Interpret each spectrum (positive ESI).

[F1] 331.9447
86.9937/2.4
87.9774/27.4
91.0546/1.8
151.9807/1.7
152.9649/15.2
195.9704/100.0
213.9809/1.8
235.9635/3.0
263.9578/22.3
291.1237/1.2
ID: Reads as inorganic or metal-containing ion. tR 10.1 min.

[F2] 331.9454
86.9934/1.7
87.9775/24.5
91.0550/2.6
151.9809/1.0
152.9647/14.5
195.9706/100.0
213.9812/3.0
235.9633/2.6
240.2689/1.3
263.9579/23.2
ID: Reads as inorganic or metal-containing ion. tR 10.5 min.

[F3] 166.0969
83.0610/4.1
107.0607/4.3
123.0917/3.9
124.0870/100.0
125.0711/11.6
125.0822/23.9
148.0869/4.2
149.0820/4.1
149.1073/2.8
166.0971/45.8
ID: Likely formula C8H11N3O ([M+H]+, ion C8H12N3O+). tR 11.4 min.
Candidates for C8H11N3O [M+H]+, with the chance of each: N-(2,5-dimethylpyrimidin-4-yl)acetamide, CC(=O)Nc1nc(C)ncc1C (in silico), p=0.09; CC(=O)Nc1cnc(C)nc1C (in silico), p=0.04; CC(=O)Nc1nc(C)cnc1C (in silico), p=0.04; something else, p=0.83
Peaks: 83.0610 C4H7N2+ loss of C4H5NO; 107.0607 C6H7N2+ loss of C2H5NO; 124.0870 C6H10N3+ loss of C2H2O; 125.0711 C6H9N2O+ loss of C2H3N; 148.0869 C8H10N3+ loss of H2O; 166.0971 C8H12N3O+ (precursor)

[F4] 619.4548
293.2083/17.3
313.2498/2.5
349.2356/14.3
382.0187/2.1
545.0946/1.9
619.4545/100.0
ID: Likely formula C35H64O7 ([M+Na]+, ion C35H64NaO7+). tR 10.5 min.
Candidates for C35H64O7 [M+Na]+, with the chance of each: Annonacin, CCCCCCCCCCCCC(O)C1CCC(C(O)CCCCC(O)CCCCCC(O)CC2=CC(C)OC2=O)O1, p=0.28; Goniothalamicin, CCCCCCCCCCCCCCC(O)C1CCC(C(O)CCC(O)CCCCCC(O)CC2=CC(C)OC2=O)O1, p=0.06; CCCCCCCCCCCCC(O)C1CCC(C(O)CCCCC(O)CCCCCC2CC(CC(C)=O)C(=O)O2)O1, p=0.03; something else, p=0.63
Peaks: 293.2083 C16H30NaO3+; 313.2498 C20H34NaO+; 349.2356 C19H34NaO4+; 619.4545 C35H64NaO7+ (precursor)

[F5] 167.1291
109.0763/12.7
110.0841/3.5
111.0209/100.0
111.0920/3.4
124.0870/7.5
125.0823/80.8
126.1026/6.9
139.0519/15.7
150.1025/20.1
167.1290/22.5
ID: Likely formula C8H14N4 ([M+H]+, ion C8H15N4+). tR 11.1 min.

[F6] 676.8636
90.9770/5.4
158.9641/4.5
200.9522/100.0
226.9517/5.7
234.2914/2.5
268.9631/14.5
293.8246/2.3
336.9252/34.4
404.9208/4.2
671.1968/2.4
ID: Reads as inorganic or metal-containing ion. tR 10.5 min.

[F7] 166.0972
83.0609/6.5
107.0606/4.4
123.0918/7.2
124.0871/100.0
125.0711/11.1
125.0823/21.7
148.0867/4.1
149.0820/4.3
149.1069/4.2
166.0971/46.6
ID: Likely formula C8H11N3O ([M+H]+, ion C8H12N3O+). tR 11.1 min.
Candidates for C8H11N3O [M+H]+, with the chance of each: N-(2,5-dimethylpyrimidin-4-yl)acetamide, CC(=O)Nc1nc(C)ncc1C (in silico), p=0.09; CC(=O)Nc1cnc(C)nc1C (in silico), p=0.04; CC(=O)Nc1nc(C)cnc1C (in silico), p=0.04; something else, p=0.83
Peaks: 83.0609 C4H7N2+ loss of C4H5NO; 107.0606 C6H7N2+ loss of C2H5NO; 123.0918 C7H11N2+ loss of HNCO; 124.0871 C6H10N3+ loss of C2H2O; 125.0711 C6H9N2O+ loss of C2H3N; 148.0867 C8H10N3+ loss of H2O; 166.0971 C8H12N3O+ (precursor)

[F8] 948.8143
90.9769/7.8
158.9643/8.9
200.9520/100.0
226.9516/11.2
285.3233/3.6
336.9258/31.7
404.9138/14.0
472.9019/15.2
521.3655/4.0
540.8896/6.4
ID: Probably not a sample metabolite as such: salt cluster ion, C12H14N2O28Na12K+. tR 10.1 min.

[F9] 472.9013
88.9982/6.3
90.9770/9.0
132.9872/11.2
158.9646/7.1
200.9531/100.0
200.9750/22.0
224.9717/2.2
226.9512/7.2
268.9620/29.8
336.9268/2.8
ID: Reads as inorganic or metal-containing ion. tR 10.7 min.

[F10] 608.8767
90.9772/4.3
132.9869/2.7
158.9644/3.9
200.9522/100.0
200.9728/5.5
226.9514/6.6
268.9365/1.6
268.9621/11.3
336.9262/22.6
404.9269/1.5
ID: Reads as inorganic or metal-containing ion. tR 10.7 min.

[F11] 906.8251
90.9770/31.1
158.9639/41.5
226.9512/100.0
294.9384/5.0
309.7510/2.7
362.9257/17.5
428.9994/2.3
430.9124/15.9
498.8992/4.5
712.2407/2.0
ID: Probably not a sample metabolite as such: salt cluster ion, C13H13O26Na14+. A better scan would help confirm this. tR 11.4 min.

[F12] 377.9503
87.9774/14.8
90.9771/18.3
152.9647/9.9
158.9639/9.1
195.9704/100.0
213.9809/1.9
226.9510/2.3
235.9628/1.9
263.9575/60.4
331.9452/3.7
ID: Reads as inorganic or metal-containing ion. tR 11.3 min.

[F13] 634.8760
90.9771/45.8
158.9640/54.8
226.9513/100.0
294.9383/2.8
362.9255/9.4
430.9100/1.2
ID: Reads as inorganic or metal-containing ion. tR 11.1 min.

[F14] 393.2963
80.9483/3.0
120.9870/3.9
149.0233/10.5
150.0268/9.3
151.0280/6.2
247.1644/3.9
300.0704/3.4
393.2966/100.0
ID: Ion formula probably C22H42NaO4+. A better scan would help confirm this. tR 10.5 min.

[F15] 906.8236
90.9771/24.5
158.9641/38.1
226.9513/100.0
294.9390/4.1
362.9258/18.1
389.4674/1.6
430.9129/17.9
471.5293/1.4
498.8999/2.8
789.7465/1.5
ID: Probably not a sample metabolite as such: salt cluster ion, C13H13O26Na14+. A better scan would help confirm this. tR 10.5 min.

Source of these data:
Organism or sample type: Stachytarpheta cayennensis
Acquired on: Q Exactive
Material: plant
Method: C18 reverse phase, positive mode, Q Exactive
Extract: methanol-water (4:1)
Latitude and longitude as deposited: 21.64 N, 158.05 W
Title: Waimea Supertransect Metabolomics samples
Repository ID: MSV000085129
